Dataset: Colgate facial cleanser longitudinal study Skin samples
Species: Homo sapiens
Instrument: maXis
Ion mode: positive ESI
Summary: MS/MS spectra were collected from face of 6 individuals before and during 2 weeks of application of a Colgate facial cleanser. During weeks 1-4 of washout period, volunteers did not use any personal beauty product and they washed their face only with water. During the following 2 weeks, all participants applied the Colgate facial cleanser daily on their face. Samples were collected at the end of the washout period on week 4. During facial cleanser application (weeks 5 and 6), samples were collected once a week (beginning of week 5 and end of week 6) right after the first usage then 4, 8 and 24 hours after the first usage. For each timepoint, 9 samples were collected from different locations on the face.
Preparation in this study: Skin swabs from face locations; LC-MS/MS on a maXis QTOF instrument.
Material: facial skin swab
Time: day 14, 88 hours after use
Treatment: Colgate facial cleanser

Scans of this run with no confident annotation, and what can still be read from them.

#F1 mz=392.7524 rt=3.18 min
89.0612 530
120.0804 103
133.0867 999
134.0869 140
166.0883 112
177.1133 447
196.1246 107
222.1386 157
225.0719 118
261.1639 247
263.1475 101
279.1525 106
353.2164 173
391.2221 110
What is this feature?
Low-mass fragments fit 120.0804 C8H10N+. Formula: undetermined. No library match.

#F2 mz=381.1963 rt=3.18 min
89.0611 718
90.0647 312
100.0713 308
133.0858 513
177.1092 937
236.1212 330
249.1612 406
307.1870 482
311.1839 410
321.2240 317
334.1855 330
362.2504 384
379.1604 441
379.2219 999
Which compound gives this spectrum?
Formula: undetermined. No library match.

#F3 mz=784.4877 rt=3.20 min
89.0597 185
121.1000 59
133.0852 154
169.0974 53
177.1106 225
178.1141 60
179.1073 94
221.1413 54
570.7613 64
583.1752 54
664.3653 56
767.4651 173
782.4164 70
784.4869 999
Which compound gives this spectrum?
Tentative composition C34H74NO18+. A better scan would help confirm this.
Assigned peaks: 784.4869 precursor; 767.4651 C34H71O18+; 179.1073 C11H15O2+; 177.1106 C8H17O4+; 133.0852 C6H13O3+; 121.1000 C9H13+; 89.0597 C4H9O2+

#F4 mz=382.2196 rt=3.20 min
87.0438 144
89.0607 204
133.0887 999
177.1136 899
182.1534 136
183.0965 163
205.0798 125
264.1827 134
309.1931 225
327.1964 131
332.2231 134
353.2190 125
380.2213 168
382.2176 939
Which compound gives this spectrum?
Low-mass fragments fit 89.0607 C4H9O2+, 87.0438 C4H7O2+. Often a marker: 89.0607 (polyethylene glycol unit); isomers are possible. Formula: undetermined. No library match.

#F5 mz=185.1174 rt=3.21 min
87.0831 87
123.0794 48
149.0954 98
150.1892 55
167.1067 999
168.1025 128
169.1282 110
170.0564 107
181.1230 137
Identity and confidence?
Likely formula C10H16O3 ([M+H]+, ion C10H17O3+).
Assigned peaks: 167.1067 C10H15O2+; 149.0954 C10H13O+; 123.0794 C8H11O+

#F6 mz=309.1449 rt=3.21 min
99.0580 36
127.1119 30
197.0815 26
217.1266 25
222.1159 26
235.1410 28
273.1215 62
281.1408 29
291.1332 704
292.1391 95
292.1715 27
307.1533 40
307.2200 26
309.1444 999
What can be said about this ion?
Likely formula C15H20N2O5 ([M+H]+, ion C15H21N2O5+).
Assigned peaks: 309.1444 precursor; 291.1332 C15H19N2O4+; 273.1215 C15H17N2O3+; 127.1119 C8H15O+

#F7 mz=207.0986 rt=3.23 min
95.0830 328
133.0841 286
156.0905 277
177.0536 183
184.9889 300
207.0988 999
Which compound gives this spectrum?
Tentative composition C10H16NaO3+. A better scan would help confirm this.

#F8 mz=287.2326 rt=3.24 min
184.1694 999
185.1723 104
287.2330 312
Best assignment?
Likely carboxymethyl-dimethyl-[3-(octanoylamino)propyl]azanium, CCCCCCCC(=O)NCCC[N+](C)(C)CC(=O)[O-] (C15H30N2O3, [M+H]+).
Assigned peaks: 287.2330 precursor; 184.1694 C11H22NO+
Structure candidates for C15H30N2O3 [M+H]+, most likely first: carboxymethyl-dimethyl-[3-(octanoylamino)propyl]azanium, CCCCCCCC(=O)NCCC[N+](C)(C)CC(=O)[O-], p=0.81; none of these, p=0.19

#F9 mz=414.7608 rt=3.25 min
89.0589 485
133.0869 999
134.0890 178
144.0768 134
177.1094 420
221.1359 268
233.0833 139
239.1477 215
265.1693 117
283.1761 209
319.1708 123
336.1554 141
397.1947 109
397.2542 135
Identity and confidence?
Low-mass fragments fit 89.0589 C4H9O2+. Often a marker: 89.0589 (polyethylene glycol unit); isomers are possible. Formula: undetermined. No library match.

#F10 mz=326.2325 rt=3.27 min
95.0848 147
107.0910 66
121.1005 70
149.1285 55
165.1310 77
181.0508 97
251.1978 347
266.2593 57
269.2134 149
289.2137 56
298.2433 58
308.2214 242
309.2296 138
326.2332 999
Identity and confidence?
Ion formula C18H32NO4+; adduct and structure open.

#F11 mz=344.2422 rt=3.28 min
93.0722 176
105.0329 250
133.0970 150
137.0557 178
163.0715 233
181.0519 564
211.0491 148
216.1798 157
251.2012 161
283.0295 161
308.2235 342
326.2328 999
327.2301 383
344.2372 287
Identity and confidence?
Tentative composition C18H34NO5+.

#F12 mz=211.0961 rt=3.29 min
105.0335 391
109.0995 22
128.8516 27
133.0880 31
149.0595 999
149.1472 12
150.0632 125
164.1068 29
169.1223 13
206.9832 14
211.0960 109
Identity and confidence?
Likely 2-(2-Hydroxyethoxy)ethyl benzoate, O=C(OCCOCCO)c1ccccc1 (C11H14O4, [M+H]+). Likely class: Benzene and substituted derivatives.
Assigned peaks: 211.0960 precursor; 149.0595 C9H9O2+; 105.0335 C7H5O+ benzoyl
Structure candidates for C11H14O4 [M+H]+, most likely first: 2-(2-Hydroxyethoxy)ethyl benzoate, O=C(OCCOCCO)c1ccccc1, p=0.75; none of these, p=0.25

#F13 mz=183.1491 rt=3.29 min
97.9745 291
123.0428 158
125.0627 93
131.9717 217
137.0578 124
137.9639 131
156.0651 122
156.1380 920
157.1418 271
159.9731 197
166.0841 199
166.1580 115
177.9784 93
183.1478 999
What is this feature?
Ion formula C10H19N2O+; adduct and structure open. A better scan would help confirm this.

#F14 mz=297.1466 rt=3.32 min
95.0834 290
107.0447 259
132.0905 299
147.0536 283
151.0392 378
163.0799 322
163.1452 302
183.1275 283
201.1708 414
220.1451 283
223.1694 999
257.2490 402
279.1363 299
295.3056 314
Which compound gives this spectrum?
Tentative composition C19H21O3+. A better scan would help confirm this. Some main peaks are unassigned, so the spectrum may be mixed.

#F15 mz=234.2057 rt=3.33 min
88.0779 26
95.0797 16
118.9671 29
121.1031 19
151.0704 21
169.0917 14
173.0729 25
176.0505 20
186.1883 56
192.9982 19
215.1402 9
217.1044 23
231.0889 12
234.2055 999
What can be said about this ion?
Ion formula C12H28NO3+; adduct and structure open. A better scan would help confirm this.

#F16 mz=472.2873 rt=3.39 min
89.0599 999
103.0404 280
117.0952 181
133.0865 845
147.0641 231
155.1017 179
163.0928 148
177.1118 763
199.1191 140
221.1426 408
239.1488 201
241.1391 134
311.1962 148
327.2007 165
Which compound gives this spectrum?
Low-mass fragments fit 89.0599 C4H9O2+. Often a marker: 89.0599 (polyethylene glycol unit); isomers are possible. Formula: undetermined. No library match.

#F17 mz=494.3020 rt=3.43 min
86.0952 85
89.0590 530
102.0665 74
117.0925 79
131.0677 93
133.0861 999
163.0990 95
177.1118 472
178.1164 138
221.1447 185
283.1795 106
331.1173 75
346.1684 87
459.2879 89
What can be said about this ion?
Low-mass fragments fit 89.0590 C4H9O2+, 86.0952 C5H12N+. Often a marker: 89.0590 (polyethylene glycol unit); isomers are possible. Formula: undetermined. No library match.

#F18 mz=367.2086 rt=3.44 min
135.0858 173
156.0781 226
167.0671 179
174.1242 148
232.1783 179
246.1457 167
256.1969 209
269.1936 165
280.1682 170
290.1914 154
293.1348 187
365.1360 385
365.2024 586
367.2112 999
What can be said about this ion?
Tentative composition C18H32NaO6+. A better scan would help confirm this.

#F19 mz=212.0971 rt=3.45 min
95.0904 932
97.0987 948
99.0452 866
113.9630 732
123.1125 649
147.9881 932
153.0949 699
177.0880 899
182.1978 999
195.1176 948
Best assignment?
Tentative composition C9H16NaO4+. The selected precursor is its M+1 isotope peak.

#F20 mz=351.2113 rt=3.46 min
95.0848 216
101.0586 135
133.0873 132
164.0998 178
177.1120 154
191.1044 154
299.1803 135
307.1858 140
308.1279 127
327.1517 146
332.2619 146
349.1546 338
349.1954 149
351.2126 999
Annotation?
Tentative composition C18H32NaO5+. This ion alone may not settle the call.

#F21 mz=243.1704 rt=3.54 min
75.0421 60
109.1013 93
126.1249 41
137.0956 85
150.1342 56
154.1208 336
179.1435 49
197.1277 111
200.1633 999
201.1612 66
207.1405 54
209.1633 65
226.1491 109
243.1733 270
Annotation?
Likely formula C12H22N2O3 ([M+H]+, ion C12H23N2O3+). A better scan would help confirm this.
Assigned peaks: 200.1633 C11H22NO2+; 197.1277 C10H17N2O2+; 137.0956 C9H13O+; 109.1013 C8H13+

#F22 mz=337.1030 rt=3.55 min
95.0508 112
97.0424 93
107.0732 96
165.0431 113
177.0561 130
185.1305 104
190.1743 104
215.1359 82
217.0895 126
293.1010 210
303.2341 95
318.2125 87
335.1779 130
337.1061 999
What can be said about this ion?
Ion formula C18H18NaO5+; adduct and structure open. This ion alone may not settle the call.

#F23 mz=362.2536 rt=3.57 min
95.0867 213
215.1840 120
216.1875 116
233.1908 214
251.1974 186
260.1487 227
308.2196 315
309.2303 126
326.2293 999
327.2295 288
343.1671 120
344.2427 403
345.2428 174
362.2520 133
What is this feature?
Tentative composition C18H36NO6+.
Assigned peaks: 362.2520 precursor; 344.2427 C18H34NO5+; 326.2293 C18H32NO4+; 308.2196 C18H30NO3+; 260.1487 C12H22NO5+; 233.1908 C16H25O+

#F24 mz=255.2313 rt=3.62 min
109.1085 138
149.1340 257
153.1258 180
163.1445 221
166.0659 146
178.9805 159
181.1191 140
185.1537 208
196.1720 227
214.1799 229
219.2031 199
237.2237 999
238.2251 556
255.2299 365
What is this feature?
Likely formula C16H30O2 ([M+H]+, ion C16H31O2+). Some main peaks are unassigned, so the spectrum may be mixed.

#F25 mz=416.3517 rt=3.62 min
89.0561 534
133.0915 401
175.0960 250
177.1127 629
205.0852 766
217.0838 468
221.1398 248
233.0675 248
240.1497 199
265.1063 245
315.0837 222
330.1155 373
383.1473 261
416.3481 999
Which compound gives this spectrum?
Tentative composition C27H46NO2+. A better scan would help confirm this. Some main peaks are unassigned, so the spectrum may be mixed.

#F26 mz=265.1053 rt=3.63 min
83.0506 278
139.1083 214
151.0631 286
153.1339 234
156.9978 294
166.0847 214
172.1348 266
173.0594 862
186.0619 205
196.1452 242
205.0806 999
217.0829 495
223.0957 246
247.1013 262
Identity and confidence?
Ion formula C14H17O5+; adduct and structure open. A better scan would help confirm this. Some main peaks are unassigned, so the spectrum may be mixed.

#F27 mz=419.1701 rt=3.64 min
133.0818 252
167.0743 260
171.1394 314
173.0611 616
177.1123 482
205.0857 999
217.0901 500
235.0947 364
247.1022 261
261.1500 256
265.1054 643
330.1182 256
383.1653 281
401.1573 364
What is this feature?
Tentatively syringaresinol, COc1cc(C2OCC3C(c4cc(OC)c(O)c(OC)c4)OCC23)cc(OC)c1O (C22H26O8, [M+H]+).

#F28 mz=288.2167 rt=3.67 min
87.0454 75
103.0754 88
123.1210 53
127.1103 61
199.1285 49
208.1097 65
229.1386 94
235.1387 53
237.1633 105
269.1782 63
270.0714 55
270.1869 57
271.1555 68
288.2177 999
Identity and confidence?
Tentative composition C15H30NO4+. A better scan would help confirm this.

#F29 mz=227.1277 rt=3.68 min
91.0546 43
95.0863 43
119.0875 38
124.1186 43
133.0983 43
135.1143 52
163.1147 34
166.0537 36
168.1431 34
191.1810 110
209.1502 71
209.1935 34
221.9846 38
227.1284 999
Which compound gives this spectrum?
Ion formula C12H19O4+; adduct and structure open. A better scan would help confirm this.
